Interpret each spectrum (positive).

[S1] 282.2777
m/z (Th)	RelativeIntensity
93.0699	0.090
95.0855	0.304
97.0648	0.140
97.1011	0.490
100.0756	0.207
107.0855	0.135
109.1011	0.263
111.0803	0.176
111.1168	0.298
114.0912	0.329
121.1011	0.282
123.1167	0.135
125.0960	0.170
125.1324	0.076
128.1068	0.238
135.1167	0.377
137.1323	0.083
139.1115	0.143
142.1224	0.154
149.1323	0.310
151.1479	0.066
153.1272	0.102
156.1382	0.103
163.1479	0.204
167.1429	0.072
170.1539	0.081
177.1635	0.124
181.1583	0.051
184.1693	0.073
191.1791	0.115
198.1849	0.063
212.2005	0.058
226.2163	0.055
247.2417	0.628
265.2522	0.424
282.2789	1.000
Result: Tentatively the lipid FA 18:1 amide (C18H35NO, [M+H]+). Estimated probability 0.53. Retention 6.5 min.
Fragment ions: m/z 282.2789 C18H36NO+ precursor; m/z 265.2522 C18H33O+; m/z 247.2417 C18H31+; m/z 226.2163 C14H28NO+; m/z 212.2005 C13H26NO+; m/z 198.1849 C12H24NO+; m/z 184.1693 C11H22NO+; m/z 181.1583 C12H21O+; m/z 170.1539 C10H20NO+; m/z 167.1429 C11H19O+; m/z 156.1382 C9H18NO+; m/z 153.1272 C10H17O+; m/z 151.1479 C11H19+; m/z 149.1323 C11H17+; m/z 142.1224 C8H16NO+; m/z 139.1115 C9H15O+; m/z 137.1323 C10H17+; m/z 135.1167 C10H15+; m/z 128.1068 C7H14NO+; m/z 125.1324 C9H17+; m/z 125.0960 C8H13O+; m/z 123.1167 C9H15+; m/z 121.1011 C9H13+; m/z 114.0912 C6H12NO+; m/z 111.1168 C8H15+; m/z 111.0803 C7H11O+; m/z 109.1011 C8H13+; m/z 107.0855 C8H11+; m/z 100.0756 C5H10NO+; m/z 97.1011 C7H13+; m/z 97.0648 C6H9O+; m/z 95.0855 C7H11+; m/z 93.0699 C7H9+

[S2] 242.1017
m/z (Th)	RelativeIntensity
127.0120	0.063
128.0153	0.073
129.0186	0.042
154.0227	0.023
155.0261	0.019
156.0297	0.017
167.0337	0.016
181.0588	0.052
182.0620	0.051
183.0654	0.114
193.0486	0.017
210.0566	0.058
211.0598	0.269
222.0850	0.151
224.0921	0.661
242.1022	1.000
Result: Ion formula probably C11H16NO5+. A better scan would help confirm this. Estimated probability 0.79. Retention 6.5 min.
Fragment ions: m/z 242.1022 C11H16NO5+ precursor; m/z 224.0921 C11H14NO4+; m/z 211.0598 C10H11O5+; m/z 183.0654 C9H11O4+; m/z 129.0186 C5H5O4+

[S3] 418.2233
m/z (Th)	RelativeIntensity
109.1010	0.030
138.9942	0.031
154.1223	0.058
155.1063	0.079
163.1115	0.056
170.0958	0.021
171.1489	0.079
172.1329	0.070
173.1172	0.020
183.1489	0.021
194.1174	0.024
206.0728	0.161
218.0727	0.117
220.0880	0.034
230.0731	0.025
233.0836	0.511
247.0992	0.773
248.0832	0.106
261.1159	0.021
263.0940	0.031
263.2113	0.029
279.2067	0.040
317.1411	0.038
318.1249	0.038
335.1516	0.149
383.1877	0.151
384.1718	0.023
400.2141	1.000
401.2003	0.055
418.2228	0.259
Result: Ion C23H33ClN3O2+, likely [M+H]+ of C23H32ClN3O2; structure open. Estimated probability 0.73. Retention 6.6 min.
Fragment ions: m/z 418.2228 C23H33ClN3O2+ precursor; m/z 400.2141 C23H31ClN3O+; m/z 383.1877 C23H28ClN2O+; m/z 335.1516 C18H24ClN2O2+; m/z 248.0832 C14H15ClNO+; m/z 247.0992 C14H16ClN2+; m/z 233.0836 C13H14ClN2+; m/z 218.0727 C13H13ClN+; m/z 206.0728 C12H13ClN+; m/z 172.1329 C9H18NO2+; m/z 171.1489 C9H19N2O+; m/z 163.1115 C11H15O+; m/z 155.1063 C9H15O2+; m/z 154.1223 C9H16NO+

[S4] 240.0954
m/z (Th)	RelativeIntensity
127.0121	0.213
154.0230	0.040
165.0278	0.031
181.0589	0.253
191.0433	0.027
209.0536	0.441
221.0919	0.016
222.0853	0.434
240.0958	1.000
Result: Precursor loses H2O to 222.0853, CH5N to 209.0536. Retention 6.7 min.

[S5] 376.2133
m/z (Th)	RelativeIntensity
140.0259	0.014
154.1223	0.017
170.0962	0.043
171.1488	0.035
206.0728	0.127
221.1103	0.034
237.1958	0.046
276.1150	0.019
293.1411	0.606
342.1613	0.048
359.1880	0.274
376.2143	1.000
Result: Ion C21H31ClN3O+, likely [M+H]+ of C21H30ClN3O; structure open. Estimated probability 0.78. Retention 6.7 min.
Fragment ions: m/z 376.2143 C21H31ClN3O+ precursor; m/z 359.1880 C21H28ClN2O+; m/z 293.1411 C16H22ClN2O+; m/z 237.1958 C14H25N2O+; m/z 206.0728 C12H13ClN+; m/z 171.1488 C9H19N2O+; m/z 170.0962 C12H12N+

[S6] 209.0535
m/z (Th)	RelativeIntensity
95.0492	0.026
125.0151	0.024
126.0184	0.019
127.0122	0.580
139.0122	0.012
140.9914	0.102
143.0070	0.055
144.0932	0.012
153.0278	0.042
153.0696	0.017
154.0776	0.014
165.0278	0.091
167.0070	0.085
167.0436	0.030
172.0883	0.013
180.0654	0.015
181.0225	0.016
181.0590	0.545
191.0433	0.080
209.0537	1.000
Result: Ion formula probably C12H12ClO+. The selected precursor is its M+2 isotope peak. Retention 6.7 min.

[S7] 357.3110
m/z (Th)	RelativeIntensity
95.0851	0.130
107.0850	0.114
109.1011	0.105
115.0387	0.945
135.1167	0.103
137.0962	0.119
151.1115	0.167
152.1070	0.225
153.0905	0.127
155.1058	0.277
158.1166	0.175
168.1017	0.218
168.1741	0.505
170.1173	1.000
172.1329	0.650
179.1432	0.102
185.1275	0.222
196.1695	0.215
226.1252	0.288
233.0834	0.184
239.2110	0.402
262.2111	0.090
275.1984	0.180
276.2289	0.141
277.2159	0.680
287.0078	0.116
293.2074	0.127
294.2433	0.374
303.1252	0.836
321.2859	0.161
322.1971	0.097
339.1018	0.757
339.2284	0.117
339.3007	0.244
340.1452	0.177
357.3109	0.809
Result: Ion formula probably C20H41N2O3+. Estimated probability 0.72. Retention 6.8 min.
Fragment ions: m/z 357.3109 C20H41N2O3+ precursor; m/z 339.3007 C20H39N2O2+; m/z 294.2433 C18H32NO2+; m/z 239.2110 C14H27N2O+; m/z 196.1695 C12H22NO+; m/z 185.1275 C9H17N2O2+; m/z 179.1432 C12H19O+; m/z 172.1329 C9H18NO2+; m/z 170.1173 C9H16NO2+; m/z 168.1741 C11H22N+; m/z 168.1017 C9H14NO2+; m/z 158.1166 C8H16NO2+; m/z 155.1058 C9H15O2+; m/z 153.0905 C9H13O2+; m/z 152.1070 C9H14NO+; m/z 151.1115 C10H15O+; m/z 137.0962 C9H13O+; m/z 135.1167 C10H15+; m/z 115.0387 C5H7O3+; m/z 109.1011 C8H13+; m/z 107.0850 C8H11+; m/z 95.0851 C7H11+

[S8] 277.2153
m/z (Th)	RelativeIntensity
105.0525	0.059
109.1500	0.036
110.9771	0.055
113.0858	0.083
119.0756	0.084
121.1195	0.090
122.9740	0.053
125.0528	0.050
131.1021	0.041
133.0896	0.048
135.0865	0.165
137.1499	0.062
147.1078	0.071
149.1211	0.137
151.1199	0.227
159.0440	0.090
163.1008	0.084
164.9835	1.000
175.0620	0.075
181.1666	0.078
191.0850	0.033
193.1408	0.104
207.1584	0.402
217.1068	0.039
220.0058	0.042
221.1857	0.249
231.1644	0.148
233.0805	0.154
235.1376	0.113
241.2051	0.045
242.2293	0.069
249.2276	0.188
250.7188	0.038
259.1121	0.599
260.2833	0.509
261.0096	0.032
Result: The ion is C18H29O2+. A better scan would help confirm this. Much of the strong signal is not assigned to this ion. Retention 6.9 min.

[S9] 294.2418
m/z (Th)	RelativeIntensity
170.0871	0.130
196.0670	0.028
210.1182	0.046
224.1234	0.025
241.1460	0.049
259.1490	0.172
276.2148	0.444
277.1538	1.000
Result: The ion is C18H32NO2+. A better scan would help confirm this. Much of the strong signal is not assigned to this ion. Retention 6.9 min.

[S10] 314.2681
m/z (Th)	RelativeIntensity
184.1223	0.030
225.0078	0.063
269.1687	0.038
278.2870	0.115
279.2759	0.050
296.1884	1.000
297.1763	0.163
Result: Ion formula probably C18H36NO3+. Much of the strong signal is not assigned to this ion. Retention 7.2 min.

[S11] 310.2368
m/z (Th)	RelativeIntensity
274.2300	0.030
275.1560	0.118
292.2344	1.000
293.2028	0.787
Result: The ion is C18H32NO3+. A better scan would help confirm this. Much of the strong signal is not assigned to this ion. Retention 7.3 min.

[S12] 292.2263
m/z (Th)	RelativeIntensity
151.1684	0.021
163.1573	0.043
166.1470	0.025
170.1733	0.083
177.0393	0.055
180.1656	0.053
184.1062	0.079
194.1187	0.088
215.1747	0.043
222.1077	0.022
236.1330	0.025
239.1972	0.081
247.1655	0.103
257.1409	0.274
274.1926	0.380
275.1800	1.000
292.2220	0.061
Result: Ion formula probably C18H30NO2+. Much of the strong signal is not assigned to this ion. Retention 7.3 min.

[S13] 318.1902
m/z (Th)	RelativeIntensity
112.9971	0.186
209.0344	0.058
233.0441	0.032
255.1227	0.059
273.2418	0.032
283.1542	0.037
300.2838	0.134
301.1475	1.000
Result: Ion formula probably C15H28NO6+. A better scan would help confirm this. Much of the strong signal is not assigned to this ion. Retention 7.4 min.

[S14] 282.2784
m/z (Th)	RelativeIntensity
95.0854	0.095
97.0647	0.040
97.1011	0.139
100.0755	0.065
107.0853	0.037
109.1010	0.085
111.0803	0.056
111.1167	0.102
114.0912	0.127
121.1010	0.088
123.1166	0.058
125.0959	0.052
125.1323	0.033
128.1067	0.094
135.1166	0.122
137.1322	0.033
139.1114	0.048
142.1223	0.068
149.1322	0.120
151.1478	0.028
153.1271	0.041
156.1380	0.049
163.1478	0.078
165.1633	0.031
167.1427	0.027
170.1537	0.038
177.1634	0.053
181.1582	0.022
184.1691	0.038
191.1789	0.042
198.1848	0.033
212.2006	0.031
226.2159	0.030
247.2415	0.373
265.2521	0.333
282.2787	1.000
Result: Tentatively the lipid FA 18:1 amide (C18H35NO, [M+H]+). Estimated probability 0.53. Retention 7.5 min.
Fragment ions: m/z 282.2787 C18H36NO+ precursor; m/z 265.2521 C18H33O+; m/z 247.2415 C18H31+; m/z 226.2159 C14H28NO+; m/z 212.2006 C13H26NO+; m/z 198.1848 C12H24NO+; m/z 184.1691 C11H22NO+; m/z 181.1582 C12H21O+; m/z 170.1537 C10H20NO+; m/z 167.1427 C11H19O+; m/z 165.1633 C12H21+; m/z 156.1380 C9H18NO+; m/z 153.1271 C10H17O+; m/z 151.1478 C11H19+; m/z 149.1322 C11H17+; m/z 142.1223 C8H16NO+; m/z 139.1114 C9H15O+; m/z 137.1322 C10H17+; m/z 135.1166 C10H15+; m/z 128.1067 C7H14NO+; m/z 125.1323 C9H17+; m/z 125.0959 C8H13O+; m/z 123.1166 C9H15+; m/z 121.1010 C9H13+; m/z 114.0912 C6H12NO+; m/z 111.1167 C8H15+; m/z 111.0803 C7H11O+; m/z 109.1010 C8H13+; m/z 107.0853 C8H11+; m/z 100.0755 C5H10NO+; m/z 97.1011 C7H13+; m/z 97.0647 C6H9O+; m/z 95.0854 C7H11+

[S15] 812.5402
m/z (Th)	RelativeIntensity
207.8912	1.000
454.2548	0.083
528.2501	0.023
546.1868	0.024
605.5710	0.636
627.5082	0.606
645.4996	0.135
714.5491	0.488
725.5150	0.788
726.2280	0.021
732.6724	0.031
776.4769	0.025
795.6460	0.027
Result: Ion formula probably C44H79NO10P+. Retention 7.5 min.

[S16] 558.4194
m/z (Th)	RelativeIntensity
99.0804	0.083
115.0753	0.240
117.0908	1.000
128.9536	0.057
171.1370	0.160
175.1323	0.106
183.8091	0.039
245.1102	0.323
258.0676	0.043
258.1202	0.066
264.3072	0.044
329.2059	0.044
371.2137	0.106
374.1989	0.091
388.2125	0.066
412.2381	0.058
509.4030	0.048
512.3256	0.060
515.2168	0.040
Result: [M+NH4]+ of C27H56O10; best candidate, uncertain: PPG (9), CC(O)COC(C)COC(C)COC(C)COC(C)COC(C)COC(C)COC(C)COC(C)CO. A better scan would help confirm this. Estimated probability 0.62. Retention 7.5 min.
Ranked candidates for C27H56O10 [M+NH4]+: PPG (9), CC(O)COC(C)COC(C)COC(C)COC(C)COC(C)COC(C)COC(C)COC(C)CO 0.62; none of these 0.38
Fragment ions: m/z 175.1323 C9H19O3+; m/z 171.1370 C10H19O2+; m/z 117.0908 C6H13O2+; m/z 115.0753 C6H11O2+; m/z 99.0804 C6H11O+

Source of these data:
Organism: Mus musculus
MS platform: LTQ Orbitrap Velos
Method: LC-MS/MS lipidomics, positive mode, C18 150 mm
Treatment: wild-type West Nile virus
Time: 4 days
Strain: C57BL/6J
Extract: MPLEx chloroform/methanol, lipid phase
Material: brain cortex
Title: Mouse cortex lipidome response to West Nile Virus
Tags: omics, lipidomics, WNV
Accession: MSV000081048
